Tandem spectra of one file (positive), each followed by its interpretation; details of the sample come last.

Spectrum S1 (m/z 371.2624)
m/z 118.068, Int. 100 | m/z 100.111, Int. 86 C6H14N+ | m/z 143.118, Int. 60 C7H15N2O+ |
m/z 171.113, Int. 29 C8H15N2O2+ | m/z 128.106, Int. 24 C7H14NO+ | m/z 185.164, Int. 23 C10H21N2O+ |
m/z 260.198, Int. 22 C17H26NO+ | m/z 371.266, Int. 22 precursor | m/z 213.160, Int. 21 |
m/z 147.113, Int. 21 C6H15N2O2+ | m/z 357.296, Int. 19 | m/z 114.090, Int. 19 C6H12NO+ |
m/z 231.152, Int. 17 | m/z 217.137, Int. 16
What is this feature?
Ion formula probably C23H35N2O2+. This scan alone may not settle the call. Retention time: 350 s.

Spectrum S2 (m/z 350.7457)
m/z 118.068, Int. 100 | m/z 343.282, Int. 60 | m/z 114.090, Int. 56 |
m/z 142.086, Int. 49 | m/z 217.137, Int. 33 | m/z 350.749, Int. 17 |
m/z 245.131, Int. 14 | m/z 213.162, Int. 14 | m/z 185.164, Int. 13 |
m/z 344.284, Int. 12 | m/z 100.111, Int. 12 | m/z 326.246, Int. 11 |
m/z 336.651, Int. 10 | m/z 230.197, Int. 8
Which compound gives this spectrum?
Fragments with one fitting formula: 100.111 C6H14N+. Retention time: 304 s.

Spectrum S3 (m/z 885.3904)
m/z 443.203, Int. 100 | m/z 444.206, Int. 21 | m/z 268.154, Int. 14 C14H22NO4+ |
m/z 425.192, Int. 9 | m/z 250.144, Int. 7 | m/z 215.106, Int. 5 C14H15O2+ |
m/z 232.132, Int. 5 C14H18NO2+ | m/z 247.180, Int. 4 C15H23N2O+ | m/z 407.179, Int. 4 |
m/z 269.159, Int. 2 | m/z 233.117, Int. 2
Which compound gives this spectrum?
Ion formula probably C40H61N4O18+. This ion alone may not settle the call. Retention time: 310 s.

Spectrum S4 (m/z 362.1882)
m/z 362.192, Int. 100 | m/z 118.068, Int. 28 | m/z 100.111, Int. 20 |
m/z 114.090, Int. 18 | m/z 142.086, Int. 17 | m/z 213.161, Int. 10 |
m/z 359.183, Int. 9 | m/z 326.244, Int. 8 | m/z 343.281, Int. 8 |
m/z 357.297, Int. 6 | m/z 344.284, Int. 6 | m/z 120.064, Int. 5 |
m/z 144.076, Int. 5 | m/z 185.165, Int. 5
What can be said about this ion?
Fragments with one fitting formula: 120.064 C4H10NO3+, 100.111 C6H14N+. Retention time: 318 s.

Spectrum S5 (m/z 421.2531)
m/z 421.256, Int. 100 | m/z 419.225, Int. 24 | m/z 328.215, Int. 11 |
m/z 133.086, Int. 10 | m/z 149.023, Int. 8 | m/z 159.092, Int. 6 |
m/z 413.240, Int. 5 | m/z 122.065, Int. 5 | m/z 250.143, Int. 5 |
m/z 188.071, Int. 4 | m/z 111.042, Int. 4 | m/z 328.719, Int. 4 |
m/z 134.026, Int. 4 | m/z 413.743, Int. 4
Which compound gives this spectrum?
Not annotated. Retention time: 330 s.

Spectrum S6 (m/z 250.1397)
m/z 149.060, Int. 100 C9H9O2+ | m/z 133.064, Int. 97 C9H9O+ | m/z 159.044, Int. 81 |
m/z 232.134, Int. 75 C14H18NO2+ (loss of H2O) | m/z 103.053, Int. 63 C8H7+ | m/z 118.062, Int. 52 |
m/z 190.086, Int. 48 C11H12NO2+ (loss of C3H8O) | m/z 107.047, Int. 45 C7H7O+ | m/z 130.065, Int. 41 C9H8N+ |
m/z 147.042, Int. 31 C9H7O2+ | m/z 119.049, Int. 28 C8H7O+ | m/z 176.069, Int. 25 C10H10NO2+ (loss of C4H10O) |
m/z 172.081, Int. 24 | m/z 157.061, Int. 24
Annotation?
Composition C14H20NO3+; not identified further. This scan alone may not settle the call. Retention time: 345 s.

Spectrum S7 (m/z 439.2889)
m/z 232.133, Int. 100 C14H18NO2+ | m/z 250.144, Int. 74 C14H20NO3+ | m/z 215.107, Int. 66 C14H15O2+ |
m/z 268.155, Int. 47 C14H22NO4+ | m/z 159.044, Int. 32 C10H7O2+ | m/z 233.117, Int. 26 C14H17O3+ |
m/z 425.192, Int. 24 | m/z 407.182, Int. 20 | m/z 149.059, Int. 16 C9H9O2+ |
m/z 176.070, Int. 15 C10H10NO2+ | m/z 176.057, Int. 13 | m/z 133.064, Int. 12 C9H9O+ |
m/z 197.096, Int. 10 C14H13O+ | m/z 408.166, Int. 9
Which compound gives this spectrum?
Ion formula probably C22H39N4O5+. Retention time: 311 s.

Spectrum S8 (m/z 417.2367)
m/z 328.216, Int. 100 | m/z 134.026, Int. 35 | m/z 392.252, Int. 28 |
m/z 328.718, Int. 27 | m/z 188.071, Int. 26 C11H10NO2+ | m/z 414.249, Int. 19 |
m/z 159.092, Int. 17 C10H11N2+ | m/z 133.085, Int. 17 | m/z 144.077, Int. 17 |
m/z 414.748, Int. 15 | m/z 149.023, Int. 14 C8H5O3+ | m/z 391.733, Int. 14 |
m/z 205.098, Int. 13 | m/z 392.754, Int. 12
Annotation?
C23H33N2O5+; most likely C23H32N2O5 as [M+H]+. No structure assigned. This scan alone may not settle the call. Retention time: 337 s.

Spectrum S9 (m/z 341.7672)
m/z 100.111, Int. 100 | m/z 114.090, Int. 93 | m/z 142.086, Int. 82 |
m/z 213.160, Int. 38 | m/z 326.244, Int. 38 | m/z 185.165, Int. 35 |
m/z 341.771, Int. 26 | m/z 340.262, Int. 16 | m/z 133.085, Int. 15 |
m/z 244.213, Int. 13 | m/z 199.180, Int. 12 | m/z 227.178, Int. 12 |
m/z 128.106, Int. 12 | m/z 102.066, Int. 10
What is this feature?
Fragments with one fitting formula: 100.111 C6H14N+. Retention time: 317 s.

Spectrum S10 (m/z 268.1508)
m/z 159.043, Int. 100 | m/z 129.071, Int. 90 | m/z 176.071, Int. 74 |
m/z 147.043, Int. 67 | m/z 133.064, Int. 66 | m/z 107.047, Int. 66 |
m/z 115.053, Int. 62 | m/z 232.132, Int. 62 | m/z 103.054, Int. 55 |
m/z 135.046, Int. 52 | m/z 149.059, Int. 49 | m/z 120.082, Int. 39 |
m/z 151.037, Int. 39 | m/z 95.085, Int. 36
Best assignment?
Ranked ion formulas (unconfirmed): C14H22NO4+ (70% of fragment height). Precursor loses 2 H2O to 232.132. Retention time: 309 s.

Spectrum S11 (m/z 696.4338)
m/z 133.085, Int. 100 C6H13O3+ (piece *CCOCCOCCO) | m/z 177.111, Int. 44 C8H17O4+ (piece *CCOCCOCCOCCO) | m/z 679.409, Int. 29 C30H63O16+ (loss of NH3) |
m/z 227.176, Int. 18 C17H23+ | m/z 696.439, Int. 18 precursor | m/z 131.070, Int. 16 C6H11O3+ |
m/z 136.061, Int. 15 | m/z 221.137, Int. 14 C10H21O5+ (piece *CCOCCOCCOCCOCCO) | m/z 284.135, Int. 12 C10H22NO8+ |
m/z 100.111, Int. 12 | m/z 340.262, Int. 12 C23H34NO+ | m/z 354.274, Int. 10 |
m/z 145.059, Int. 10 | m/z 432.209, Int. 10
What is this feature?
[M+NH4]+ of C30H62O16, probably HO-PEG15-OH, OCCOCCOCCOCCOCCOCCOCCOCCOCCOCCOCCOCCOCCOCCOCCO. Retention time: 320 s.
Chance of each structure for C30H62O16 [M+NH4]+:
0.83 HO-PEG15-OH, OCCOCCOCCOCCOCCOCCOCCOCCOCCOCCOCCOCCOCCOCCOCCO
0.17 other

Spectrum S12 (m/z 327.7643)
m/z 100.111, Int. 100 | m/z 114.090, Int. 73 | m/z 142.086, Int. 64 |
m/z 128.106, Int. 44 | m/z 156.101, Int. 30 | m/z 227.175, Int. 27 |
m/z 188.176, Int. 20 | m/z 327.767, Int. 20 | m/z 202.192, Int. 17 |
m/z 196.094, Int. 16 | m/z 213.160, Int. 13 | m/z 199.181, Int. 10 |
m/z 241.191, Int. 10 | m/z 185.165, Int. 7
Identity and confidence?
Fragments with one fitting formula: 100.111 C6H14N+. Retention time: 308 s.

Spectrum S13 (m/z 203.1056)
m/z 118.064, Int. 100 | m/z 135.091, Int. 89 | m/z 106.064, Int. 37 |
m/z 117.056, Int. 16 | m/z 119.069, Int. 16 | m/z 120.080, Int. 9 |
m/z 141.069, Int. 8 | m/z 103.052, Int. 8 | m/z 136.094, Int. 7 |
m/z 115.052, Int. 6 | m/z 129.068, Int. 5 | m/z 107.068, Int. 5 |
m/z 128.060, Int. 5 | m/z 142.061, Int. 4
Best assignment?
Ion formula probably C13H15O2+. This scan alone may not settle the call. Much of the strong signal is not assigned to this ion. Retention time: 313 s.

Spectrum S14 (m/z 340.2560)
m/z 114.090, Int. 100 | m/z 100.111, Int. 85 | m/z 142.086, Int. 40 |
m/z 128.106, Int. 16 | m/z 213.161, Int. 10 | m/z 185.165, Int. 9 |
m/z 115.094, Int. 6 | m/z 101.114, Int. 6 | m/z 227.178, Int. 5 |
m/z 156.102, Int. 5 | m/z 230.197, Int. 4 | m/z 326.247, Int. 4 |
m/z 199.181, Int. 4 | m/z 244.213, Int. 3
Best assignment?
Ranked ion formulas (unconfirmed): C18H34N3O3+ (82% of fragment height). Fragments with one fitting formula: 100.111 C6H14N+. Retention time: 314 s.

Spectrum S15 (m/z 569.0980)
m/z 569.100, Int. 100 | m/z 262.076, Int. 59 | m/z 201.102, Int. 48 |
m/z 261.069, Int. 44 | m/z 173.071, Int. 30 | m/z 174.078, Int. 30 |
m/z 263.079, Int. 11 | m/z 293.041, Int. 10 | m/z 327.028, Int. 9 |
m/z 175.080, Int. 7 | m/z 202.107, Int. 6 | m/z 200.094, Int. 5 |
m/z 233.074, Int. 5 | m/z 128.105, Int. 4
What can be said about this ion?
Ion formula probably C30H19ClFN4O5+. Retention time: 346 s.

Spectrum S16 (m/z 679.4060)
m/z 133.086, Int. 100 C6H13O3+ (piece *CCOCCOCCO) | m/z 136.062, Int. 29 | m/z 292.157, Int. 23 |
m/z 177.111, Int. 23 C8H17O4+ (piece *CCOCCOCCOCCO) | m/z 348.072, Int. 21 | m/z 159.090, Int. 19 |
m/z 120.077, Int. 16 | m/z 671.839, Int. 15 | m/z 246.152, Int. 14 |
m/z 97.027, Int. 13 C5H5O2+ | m/z 211.143, Int. 13 | m/z 175.088, Int. 12 |
m/z 379.242, Int. 12 | m/z 289.115, Int. 12
What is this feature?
[M+H]+ of C30H62O16, probably HO-PEG15-OH, OCCOCCOCCOCCOCCOCCOCCOCCOCCOCCOCCOCCOCCOCCOCCO. Likely class: Organooxygen compounds. This scan alone may not settle the call. Retention time: 321 s.
Chance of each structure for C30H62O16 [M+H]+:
0.78 HO-PEG15-OH, OCCOCCOCCOCCOCCOCCOCCOCCOCCOCCOCCOCCOCCOCCOCCO
0.22 other

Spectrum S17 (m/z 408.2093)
m/z 250.144, Int. 100 C14H20NO3+ | m/z 232.133, Int. 84 C14H18NO2+ | m/z 215.107, Int. 71 C14H15O2+ |
m/z 408.212, Int. 40 precursor | m/z 373.175, Int. 37 C20H25N2O5+ (loss of H2O + NH3) | m/z 159.044, Int. 30 C10H7O2+ |
m/z 391.186, Int. 29 C20H27N2O6+ (loss of NH3) | m/z 374.161, Int. 26 | m/z 159.076, Int. 25 C6H11N2O3+ |
m/z 141.065, Int. 22 C6H9N2O2+ | m/z 124.039, Int. 22 C6H6NO2+ | m/z 233.117, Int. 20 C14H17O3+ |
m/z 142.049, Int. 19 C6H8NO3+ | m/z 390.202, Int. 17 C20H28N3O5+ (loss of H2O)
Best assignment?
C20H30N3O6+; most likely C20H29N3O6 as [M+H]+. No structure assigned. Likely class: Carboxylic acids and derivatives. Retention time: 340 s.
Chance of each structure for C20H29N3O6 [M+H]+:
0.11 CC(C)CC(NC(=O)CC(O)C(N)CC(N)=O)C1Cc2cccc(O)c2C(=O)O1 (in silico)
0.89 other

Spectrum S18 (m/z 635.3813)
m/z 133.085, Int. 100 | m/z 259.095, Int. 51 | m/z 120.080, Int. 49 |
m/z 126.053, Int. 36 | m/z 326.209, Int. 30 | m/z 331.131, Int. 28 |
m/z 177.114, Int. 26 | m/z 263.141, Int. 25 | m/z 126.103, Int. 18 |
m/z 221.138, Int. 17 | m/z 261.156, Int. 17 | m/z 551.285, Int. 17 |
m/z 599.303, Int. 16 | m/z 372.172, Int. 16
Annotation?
Unassigned. Retention time: 315 s.

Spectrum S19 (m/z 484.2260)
m/z 215.106, Int. 100 C14H15O2+ | m/z 449.191, Int. 72 C22H29N2O8+ (loss of H2O + NH3) | m/z 250.145, Int. 47 |
m/z 232.134, Int. 45 C14H18NO2+ | m/z 159.044, Int. 37 C10H7O2+ | m/z 136.061, Int. 30 C4H10NO4+ |
m/z 128.106, Int. 27 C7H14NO+ | m/z 233.118, Int. 22 C14H17O3+ | m/z 97.028, Int. 22 C5H5O2+ |
m/z 156.101, Int. 21 C8H14NO2+ | m/z 158.045, Int. 19 C6H8NO4+ | m/z 450.196, Int. 19 |
m/z 372.142, Int. 18 | m/z 371.160, Int. 17 C20H23N2O5+
What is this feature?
C22H34N3O9+; most likely C22H30N2O9 as [M+NH4]+. No structure assigned. Retention time: 321 s.

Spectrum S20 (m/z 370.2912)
m/z 134.026, Int. 100 | m/z 142.086, Int. 60 C7H12NO2+ | m/z 114.090, Int. 49 C6H12NO+ |
m/z 326.244, Int. 47 | m/z 188.176, Int. 39 | m/z 173.042, Int. 32 |
m/z 213.159, Int. 30 | m/z 220.168, Int. 19 | m/z 276.710, Int. 17 |
m/z 185.165, Int. 17 | m/z 227.175, Int. 16 | m/z 100.111, Int. 14 C6H14N+ |
m/z 118.067, Int. 14 | m/z 340.259, Int. 12
What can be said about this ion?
Ion formula probably C21H40NO4+. This scan alone may not settle the call. Retention time: 331 s.

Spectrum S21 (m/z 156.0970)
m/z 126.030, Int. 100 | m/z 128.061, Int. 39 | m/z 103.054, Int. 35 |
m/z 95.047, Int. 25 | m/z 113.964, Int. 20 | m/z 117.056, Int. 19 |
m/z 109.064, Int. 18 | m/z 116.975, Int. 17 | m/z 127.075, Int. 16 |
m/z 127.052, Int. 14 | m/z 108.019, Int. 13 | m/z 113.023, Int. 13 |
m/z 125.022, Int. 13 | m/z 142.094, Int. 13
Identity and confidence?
Unassigned. Retention time: 303 s.

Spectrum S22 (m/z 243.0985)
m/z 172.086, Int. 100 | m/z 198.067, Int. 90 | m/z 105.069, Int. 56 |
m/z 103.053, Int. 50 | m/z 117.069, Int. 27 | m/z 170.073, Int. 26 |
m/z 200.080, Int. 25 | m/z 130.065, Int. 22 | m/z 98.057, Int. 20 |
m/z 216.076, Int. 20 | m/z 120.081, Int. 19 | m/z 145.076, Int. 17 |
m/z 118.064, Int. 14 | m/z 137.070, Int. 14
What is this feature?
Ranked ion formulas (unconfirmed): C10H16ClN4O+ (90% of fragment height). Retention time: 315 s.

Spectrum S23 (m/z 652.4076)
m/z 647.863, Int. 100 | m/z 647.368, Int. 98 | m/z 467.357, Int. 51 C24H51O8+ |
m/z 100.110, Int. 43 | m/z 340.259, Int. 38 C23H34NO+ | m/z 354.276, Int. 33 C24H36NO+ |
m/z 241.156, Int. 31 C17H21O+ | m/z 177.113, Int. 30 C8H17O4+ | m/z 326.207, Int. 28 |
m/z 453.341, Int. 28 C23H49O8+ | m/z 312.191, Int. 27 | m/z 133.086, Int. 27 C6H13O3+ |
m/z 625.873, Int. 24 | m/z 227.178, Int. 24 C17H23+
Annotation?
Ion formula probably C28H62NO15+. This scan alone may not settle the call. Retention time: 316 s.

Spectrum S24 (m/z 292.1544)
m/z 203.110, Int. 100 C10H19O2S+ (loss of C3H7NO2) | m/z 137.096, Int. 97 C9H13O+ | m/z 95.085, Int. 96 C7H11+ |
m/z 102.054, Int. 44 C4H8NO2+ | m/z 228.142, Int. 42 C12H22NOS+ (loss of CH2O2 + H2O) | m/z 109.100, Int. 36 C8H13+ |
m/z 246.153, Int. 34 C12H24NO2S+ (loss of CH2O2) | m/z 119.085, Int. 25 C9H11+ | m/z 185.100, Int. 24 C10H17OS+ |
m/z 121.101, Int. 24 C9H13+ | m/z 139.112, Int. 20 C9H15O+ | m/z 97.100, Int. 18 C7H13+ |
m/z 275.131, Int. 14 C13H23O4S+ (loss of NH3) | m/z 97.064, Int. 11 C6H9O+
What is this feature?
C13H26NO4S+; most likely C13H25NO4S as [M+H]+. No structure assigned. Retention time: 323 s.
Chance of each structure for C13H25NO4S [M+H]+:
0.15 NC(CCSCCCCCCCCC(=O)O)C(=O)O (in silico)
0.85 other

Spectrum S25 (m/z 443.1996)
m/z 232.133, Int. 100 C14H18NO2+ | m/z 215.107, Int. 76 C14H15O2+ | m/z 250.144, Int. 74 C14H20NO3+ |
m/z 268.154, Int. 42 C14H22NO4+ (piece *NC(CC(C)C)C(O)Cc1cccc(O)c1C(=O)O) | m/z 159.044, Int. 38 C10H7O2+ | m/z 443.202, Int. 36 precursor |
m/z 233.118, Int. 24 C14H17O3+ | m/z 425.192, Int. 23 C20H29N2O8+ (loss of H2O) | m/z 407.181, Int. 19 C20H27N2O7+ (loss of 2 H2O) |
m/z 149.059, Int. 17 C9H9O2+ | m/z 176.070, Int. 16 C10H10NO2+ | m/z 233.135, Int. 15 |
m/z 133.064, Int. 15 C9H9O+ | m/z 176.057, Int. 13
What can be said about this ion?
[M+H]+ of C20H30N2O9, probably Amicoumacin B, CC(C)CC(NC(=O)C(O)C(O)C(N)CC(=O)O)C(O)Cc1cccc(O)c1C(=O)O. Likely class: Carboxylic acids and derivatives. Retention time: 306 s.
Chance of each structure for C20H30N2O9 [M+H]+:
0.74 Amicoumacin B, CC(C)CC(NC(=O)C(O)C(O)C(N)CC(=O)O)C(O)Cc1cccc(O)c1C(=O)O
0.26 other

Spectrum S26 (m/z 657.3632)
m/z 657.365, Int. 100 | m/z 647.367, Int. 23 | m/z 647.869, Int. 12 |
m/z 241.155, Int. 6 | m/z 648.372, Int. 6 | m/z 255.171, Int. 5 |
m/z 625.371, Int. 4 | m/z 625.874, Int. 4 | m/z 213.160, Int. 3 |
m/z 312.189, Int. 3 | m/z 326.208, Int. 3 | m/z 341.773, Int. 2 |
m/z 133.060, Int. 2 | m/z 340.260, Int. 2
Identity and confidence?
Composition C28H58NaO15+; not identified further. This ion alone may not settle the call. Retention time: 313 s.

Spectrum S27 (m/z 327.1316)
m/z 327.135, Int. 100 precursor | m/z 196.094, Int. 91 | m/z 114.090, Int. 69 C6H12NO+ |
m/z 172.041, Int. 57 | m/z 100.111, Int. 49 C6H14N+ | m/z 159.091, Int. 20 C10H11N2+ |
m/z 142.084, Int. 16 | m/z 116.967, Int. 15 | m/z 120.080, Int. 13 |
m/z 112.085, Int. 13 | m/z 197.095, Int. 12 | m/z 188.070, Int. 11 C6H15NNaO2S+ |
m/z 130.064, Int. 10 C9H8N+ | m/z 118.066, Int. 10 C5H12NS+
Annotation?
C13H24N2NaO4S+; most likely C13H24N2O4S as [M+Na]+. No structure assigned. Likely class: Carboxylic acids and derivatives. This ion alone may not settle the call. Retention time: 302 s.

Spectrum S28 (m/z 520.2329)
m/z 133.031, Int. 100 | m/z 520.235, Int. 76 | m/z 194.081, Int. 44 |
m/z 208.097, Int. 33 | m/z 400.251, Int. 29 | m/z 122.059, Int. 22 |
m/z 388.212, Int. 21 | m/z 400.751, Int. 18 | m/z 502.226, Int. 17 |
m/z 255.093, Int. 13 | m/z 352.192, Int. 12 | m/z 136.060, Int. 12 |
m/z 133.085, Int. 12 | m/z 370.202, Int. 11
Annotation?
Ranked ion formulas (unconfirmed): C27H38NO7S+ (92% of fragment height). Precursor loses H2O to 502.226. Retention time: 334 s.

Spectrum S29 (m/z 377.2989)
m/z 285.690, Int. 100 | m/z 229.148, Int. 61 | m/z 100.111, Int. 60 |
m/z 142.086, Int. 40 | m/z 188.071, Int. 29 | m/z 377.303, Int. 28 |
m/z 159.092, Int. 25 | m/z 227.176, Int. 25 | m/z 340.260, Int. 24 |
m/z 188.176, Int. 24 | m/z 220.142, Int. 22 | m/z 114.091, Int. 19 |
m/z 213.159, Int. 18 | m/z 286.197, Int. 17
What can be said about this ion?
Fragments with one fitting formula: 100.111 C6H14N+. Retention time: 341 s.

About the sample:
Organism or sample type: Photorhabdus or Xenorhabdus
Acquired on: impact
Preparation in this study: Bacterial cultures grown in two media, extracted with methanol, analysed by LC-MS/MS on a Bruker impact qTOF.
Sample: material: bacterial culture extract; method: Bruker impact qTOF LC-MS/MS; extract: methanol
Project: PhotoXeno Thai screen
Tags: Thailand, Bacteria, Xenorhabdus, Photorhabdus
